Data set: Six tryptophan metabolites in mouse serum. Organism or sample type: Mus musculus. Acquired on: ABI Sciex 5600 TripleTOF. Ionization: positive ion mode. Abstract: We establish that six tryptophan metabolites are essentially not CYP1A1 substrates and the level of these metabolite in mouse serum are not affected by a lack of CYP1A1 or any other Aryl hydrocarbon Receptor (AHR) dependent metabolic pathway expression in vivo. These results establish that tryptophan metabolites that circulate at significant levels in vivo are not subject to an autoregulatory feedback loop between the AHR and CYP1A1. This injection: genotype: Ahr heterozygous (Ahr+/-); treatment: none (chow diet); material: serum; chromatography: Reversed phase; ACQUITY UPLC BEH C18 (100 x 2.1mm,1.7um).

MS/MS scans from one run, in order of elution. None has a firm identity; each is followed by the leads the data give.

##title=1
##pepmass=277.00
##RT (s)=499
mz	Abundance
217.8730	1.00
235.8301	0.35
Reads as inorganic or metal-containing ion. A better scan would help confirm this. Estimated probability 0.78.

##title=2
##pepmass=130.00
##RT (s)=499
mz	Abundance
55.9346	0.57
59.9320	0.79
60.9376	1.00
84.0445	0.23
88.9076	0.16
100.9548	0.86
Reads as inorganic or metal-containing ion. Estimated probability 0.80.

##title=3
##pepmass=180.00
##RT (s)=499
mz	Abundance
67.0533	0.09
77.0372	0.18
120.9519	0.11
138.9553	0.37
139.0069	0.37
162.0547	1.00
Reads as inorganic or metal-containing ion. A better scan would help confirm this. Estimated probability 0.78.

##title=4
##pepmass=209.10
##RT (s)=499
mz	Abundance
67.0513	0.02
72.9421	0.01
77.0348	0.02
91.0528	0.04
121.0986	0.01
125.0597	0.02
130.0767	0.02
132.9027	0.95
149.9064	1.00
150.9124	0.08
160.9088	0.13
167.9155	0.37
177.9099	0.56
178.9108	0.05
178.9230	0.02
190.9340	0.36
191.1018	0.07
Reads as inorganic or metal-containing ion. Estimated probability 0.80.

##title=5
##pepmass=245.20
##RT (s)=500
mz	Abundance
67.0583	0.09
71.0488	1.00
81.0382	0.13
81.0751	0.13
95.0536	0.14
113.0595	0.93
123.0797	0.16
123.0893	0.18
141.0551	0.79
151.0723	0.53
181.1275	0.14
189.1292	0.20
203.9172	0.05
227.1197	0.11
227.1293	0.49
Reads as inorganic or metal-containing ion. A better scan would help confirm this. Estimated probability 0.78.

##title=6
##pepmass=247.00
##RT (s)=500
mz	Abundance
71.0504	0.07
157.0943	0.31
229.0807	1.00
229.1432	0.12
Reads as inorganic or metal-containing ion. A better scan would help confirm this. Estimated probability 0.78.

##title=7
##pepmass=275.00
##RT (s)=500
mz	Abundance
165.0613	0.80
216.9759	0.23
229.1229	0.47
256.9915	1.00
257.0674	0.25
Reads as inorganic or metal-containing ion. A better scan would help confirm this. Estimated probability 0.78.

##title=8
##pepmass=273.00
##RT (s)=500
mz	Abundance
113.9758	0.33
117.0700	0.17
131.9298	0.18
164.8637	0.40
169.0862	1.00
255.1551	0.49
Not annotated.

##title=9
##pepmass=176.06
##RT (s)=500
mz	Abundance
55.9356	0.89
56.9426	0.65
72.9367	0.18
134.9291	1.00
Reads as inorganic or metal-containing ion. Estimated probability 0.80.

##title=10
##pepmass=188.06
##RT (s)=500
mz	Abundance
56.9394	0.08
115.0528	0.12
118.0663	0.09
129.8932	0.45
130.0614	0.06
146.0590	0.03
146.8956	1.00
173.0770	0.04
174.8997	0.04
Reads as inorganic or metal-containing ion. Estimated probability 0.80.

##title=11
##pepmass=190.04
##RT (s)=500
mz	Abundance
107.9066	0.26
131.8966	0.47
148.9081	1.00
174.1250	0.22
Reads as inorganic or metal-containing ion. A better scan would help confirm this. Estimated probability 0.78.

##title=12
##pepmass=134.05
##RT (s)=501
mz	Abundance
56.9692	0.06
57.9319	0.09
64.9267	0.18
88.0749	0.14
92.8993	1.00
Reads as inorganic or metal-containing ion. A better scan would help confirm this. Estimated probability 0.78.

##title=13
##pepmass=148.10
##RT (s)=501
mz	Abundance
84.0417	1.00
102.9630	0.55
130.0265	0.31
Reads as inorganic or metal-containing ion. A better scan would help confirm this. Estimated probability 0.75.

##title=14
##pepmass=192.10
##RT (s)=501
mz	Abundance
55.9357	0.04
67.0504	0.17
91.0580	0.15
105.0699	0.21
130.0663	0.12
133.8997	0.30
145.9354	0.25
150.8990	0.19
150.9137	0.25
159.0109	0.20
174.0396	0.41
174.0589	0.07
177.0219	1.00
Reads as inorganic or metal-containing ion. A better scan would help confirm this. Estimated probability 0.78.

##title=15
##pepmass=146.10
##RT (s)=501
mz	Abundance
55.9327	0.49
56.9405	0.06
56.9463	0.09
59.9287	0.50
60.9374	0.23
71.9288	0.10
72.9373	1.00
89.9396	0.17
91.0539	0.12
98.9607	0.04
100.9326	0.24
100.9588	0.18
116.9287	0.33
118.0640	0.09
Reads as inorganic or metal-containing ion. Estimated probability 0.80.

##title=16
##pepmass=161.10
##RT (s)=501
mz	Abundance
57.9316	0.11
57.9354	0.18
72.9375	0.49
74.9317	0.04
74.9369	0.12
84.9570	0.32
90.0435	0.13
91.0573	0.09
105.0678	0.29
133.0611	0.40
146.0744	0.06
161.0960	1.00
Reads as inorganic or metal-containing ion. A better scan would help confirm this. Estimated probability 0.78.

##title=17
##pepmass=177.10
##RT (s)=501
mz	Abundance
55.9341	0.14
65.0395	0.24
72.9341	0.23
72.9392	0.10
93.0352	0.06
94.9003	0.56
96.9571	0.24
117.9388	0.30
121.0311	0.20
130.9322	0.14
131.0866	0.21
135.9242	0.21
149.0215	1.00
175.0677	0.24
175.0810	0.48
Reads as inorganic or metal-containing ion. A better scan would help confirm this. Estimated probability 0.78.

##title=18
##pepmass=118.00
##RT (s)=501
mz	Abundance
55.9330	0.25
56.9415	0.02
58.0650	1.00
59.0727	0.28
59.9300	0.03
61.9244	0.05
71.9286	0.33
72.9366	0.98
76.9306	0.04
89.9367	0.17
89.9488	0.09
Reads as inorganic or metal-containing ion. Estimated probability 0.80.

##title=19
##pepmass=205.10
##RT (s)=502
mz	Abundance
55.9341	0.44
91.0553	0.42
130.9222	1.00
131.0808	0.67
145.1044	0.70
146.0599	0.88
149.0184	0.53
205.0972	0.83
Reads as inorganic or metal-containing ion. A better scan would help confirm this. Estimated probability 0.78.
